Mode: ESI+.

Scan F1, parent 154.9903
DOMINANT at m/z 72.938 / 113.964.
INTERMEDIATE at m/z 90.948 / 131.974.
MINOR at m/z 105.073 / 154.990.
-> Reads as inorganic or metal-containing ion. Confidence 0.80. It comes off at 3.8 min.

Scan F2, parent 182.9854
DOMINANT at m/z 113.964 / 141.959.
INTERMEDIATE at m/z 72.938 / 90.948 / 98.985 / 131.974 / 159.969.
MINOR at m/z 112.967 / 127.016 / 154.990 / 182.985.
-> Reads as inorganic or metal-containing ion. Confidence 0.80. It comes off at 3.8 min.

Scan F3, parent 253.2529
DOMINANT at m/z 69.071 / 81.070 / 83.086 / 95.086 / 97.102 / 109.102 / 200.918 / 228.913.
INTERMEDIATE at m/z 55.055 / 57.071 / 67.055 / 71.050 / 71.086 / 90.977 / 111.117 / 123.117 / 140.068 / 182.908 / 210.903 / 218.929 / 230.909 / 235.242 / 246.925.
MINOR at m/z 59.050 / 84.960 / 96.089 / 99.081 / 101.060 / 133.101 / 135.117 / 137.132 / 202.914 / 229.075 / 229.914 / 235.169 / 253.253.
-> Likely formula C17H32O ([M+H]+, ion C17H33O+). Confidence 0.79. It comes off at 3.8 min.
Peak assignments: 253.253 C17H33O+ precursor; 235.242 C17H31+ (loss of H2O); 137.132 C10H17+; 135.117 C10H15+; 123.117 C9H15+; 111.117 C8H15+; 109.102 C8H13+; 99.081 C6H11O+; 97.102 C7H13+; 95.086 C7H11+; 83.086 C6H11+; 81.070 C6H9+; 71.086 C5H11+; 71.050 C4H7O+; 69.071 C5H9+; 67.055 C5H7+; 59.050 C3H7O+; 57.071 C4H9+; 55.055 C4H7+

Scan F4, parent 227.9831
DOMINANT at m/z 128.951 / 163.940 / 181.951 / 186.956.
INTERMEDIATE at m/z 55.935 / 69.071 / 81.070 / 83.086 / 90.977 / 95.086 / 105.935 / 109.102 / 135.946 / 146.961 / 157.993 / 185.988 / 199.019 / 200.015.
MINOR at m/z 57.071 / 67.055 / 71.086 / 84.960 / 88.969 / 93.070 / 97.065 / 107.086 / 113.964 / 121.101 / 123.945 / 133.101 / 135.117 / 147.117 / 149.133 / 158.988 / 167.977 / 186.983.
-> Unassigned. It comes off at 3.8 min.

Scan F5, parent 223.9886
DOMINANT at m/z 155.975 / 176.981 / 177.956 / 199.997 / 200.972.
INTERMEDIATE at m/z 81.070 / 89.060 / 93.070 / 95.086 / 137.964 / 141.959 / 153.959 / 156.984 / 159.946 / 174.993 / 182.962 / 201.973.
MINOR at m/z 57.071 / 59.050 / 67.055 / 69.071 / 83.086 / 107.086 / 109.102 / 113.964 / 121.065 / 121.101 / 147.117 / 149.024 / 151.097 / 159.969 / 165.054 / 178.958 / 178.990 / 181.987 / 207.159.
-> Reads as inorganic or metal-containing ion. Confidence 0.80. It comes off at 3.8 min.

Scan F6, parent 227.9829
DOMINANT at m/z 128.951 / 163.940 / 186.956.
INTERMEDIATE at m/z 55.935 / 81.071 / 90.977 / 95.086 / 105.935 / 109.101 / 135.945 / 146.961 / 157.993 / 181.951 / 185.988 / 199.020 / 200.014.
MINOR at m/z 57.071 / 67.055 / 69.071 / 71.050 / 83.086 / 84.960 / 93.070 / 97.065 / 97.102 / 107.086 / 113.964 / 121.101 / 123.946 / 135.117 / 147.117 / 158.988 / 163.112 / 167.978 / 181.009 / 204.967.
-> Likely iron adduct ion: FeC6H8N2O4+. This scan alone may not settle the call. Confidence 0.75. It comes off at 3.7 min.

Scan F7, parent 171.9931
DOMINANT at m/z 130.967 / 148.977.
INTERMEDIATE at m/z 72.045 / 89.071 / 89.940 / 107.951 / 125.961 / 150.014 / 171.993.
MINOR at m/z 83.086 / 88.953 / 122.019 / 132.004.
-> Reads as inorganic or metal-containing ion. Confidence 0.80. It comes off at 3.8 min.

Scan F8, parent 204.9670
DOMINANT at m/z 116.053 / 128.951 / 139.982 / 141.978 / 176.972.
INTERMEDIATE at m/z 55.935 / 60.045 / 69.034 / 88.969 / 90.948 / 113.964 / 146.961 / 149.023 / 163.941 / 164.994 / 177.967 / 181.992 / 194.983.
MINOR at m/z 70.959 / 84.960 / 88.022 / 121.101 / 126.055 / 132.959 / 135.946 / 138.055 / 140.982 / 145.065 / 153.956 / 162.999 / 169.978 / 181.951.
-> Reads as inorganic or metal-containing ion. Confidence 0.80. It comes off at 3.8 min.

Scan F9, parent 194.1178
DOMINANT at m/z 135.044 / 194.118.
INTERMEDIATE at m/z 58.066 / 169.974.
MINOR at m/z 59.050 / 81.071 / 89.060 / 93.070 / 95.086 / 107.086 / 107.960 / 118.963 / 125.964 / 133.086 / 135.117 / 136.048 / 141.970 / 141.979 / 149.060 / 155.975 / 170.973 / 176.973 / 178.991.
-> Likely formula C11H15NO2 ([M+H]+, ion C11H16NO2+). Confidence 0.83. It comes off at 3.8 min.
Possible structures for C11H15NO2 [M+H]+ (probability): 1,3-Benzodioxolylbutanamine, CCC(N)Cc1ccc2c(c1)OCO2 0.14; CNC(C)Cc1cccc(C(=O)O)c1 (in silico) 0.03; not listed 0.83
Peak assignments: 194.118 C11H16NO2+ precursor; 149.060 C9H9O2+ (loss of C2H7N); 135.117 C10H15+ (loss of CHNO2); 135.044 C8H7O2+ (loss of C3H9N); 107.086 C8H11+ (loss of C3H5NO2); 95.086 C7H11+ (loss of C4H5NO2); 93.070 C7H9+; 81.071 C6H9+; 59.050 C3H7O+; 58.066 C3H8N+

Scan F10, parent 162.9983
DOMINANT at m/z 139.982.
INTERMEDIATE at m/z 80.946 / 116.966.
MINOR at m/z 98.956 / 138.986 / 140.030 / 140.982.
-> Reads as inorganic or metal-containing ion. Confidence 0.80. It comes off at 3.8 min.

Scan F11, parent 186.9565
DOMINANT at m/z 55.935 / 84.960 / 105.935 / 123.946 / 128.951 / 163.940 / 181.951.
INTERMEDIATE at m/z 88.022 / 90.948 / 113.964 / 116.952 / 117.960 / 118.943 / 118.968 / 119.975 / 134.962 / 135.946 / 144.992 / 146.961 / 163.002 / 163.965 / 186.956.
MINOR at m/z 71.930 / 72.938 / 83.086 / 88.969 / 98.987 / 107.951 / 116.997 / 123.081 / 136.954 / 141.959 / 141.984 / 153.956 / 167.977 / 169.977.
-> Reads as inorganic or metal-containing ion. Confidence 0.80. It comes off at 3.8 min.

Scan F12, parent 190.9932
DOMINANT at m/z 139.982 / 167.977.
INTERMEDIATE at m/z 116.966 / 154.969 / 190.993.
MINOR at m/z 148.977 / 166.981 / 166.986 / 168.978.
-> Reads as inorganic or metal-containing ion. Confidence 0.80. It comes off at 3.8 min.

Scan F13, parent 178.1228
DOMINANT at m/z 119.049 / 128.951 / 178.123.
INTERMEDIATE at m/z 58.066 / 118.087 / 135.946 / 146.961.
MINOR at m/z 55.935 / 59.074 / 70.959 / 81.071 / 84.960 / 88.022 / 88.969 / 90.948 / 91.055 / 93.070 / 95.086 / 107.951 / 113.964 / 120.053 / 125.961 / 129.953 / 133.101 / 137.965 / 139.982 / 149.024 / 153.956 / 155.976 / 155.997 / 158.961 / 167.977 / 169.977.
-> Ion formula probably C11H16NO+. This spectrum alone may not be enough to confirm it. It comes off at 3.8 min.

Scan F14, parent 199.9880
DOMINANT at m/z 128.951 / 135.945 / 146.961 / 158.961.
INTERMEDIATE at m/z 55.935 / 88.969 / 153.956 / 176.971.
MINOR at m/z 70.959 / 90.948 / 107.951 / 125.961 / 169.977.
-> Reads as inorganic or metal-containing ion. Confidence 0.80. It comes off at 3.8 min.

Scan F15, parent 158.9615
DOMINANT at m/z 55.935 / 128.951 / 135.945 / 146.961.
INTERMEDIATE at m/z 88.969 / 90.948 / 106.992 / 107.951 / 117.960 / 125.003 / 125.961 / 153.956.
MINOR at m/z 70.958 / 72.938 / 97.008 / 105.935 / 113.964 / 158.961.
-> Reads as inorganic or metal-containing ion. Confidence 0.80. It comes off at 3.8 min.

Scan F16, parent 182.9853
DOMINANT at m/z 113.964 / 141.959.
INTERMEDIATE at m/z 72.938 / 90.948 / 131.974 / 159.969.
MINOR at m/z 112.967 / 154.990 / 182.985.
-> Reads as inorganic or metal-containing ion. Confidence 0.80. It comes off at 3.8 min.

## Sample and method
Acquired on: Q Exactive
This injection: method: polar-C18, positive PRM, Q Exactive Plus; run type: blank
Title: Massive UTEP BB Pos PRM 04192019
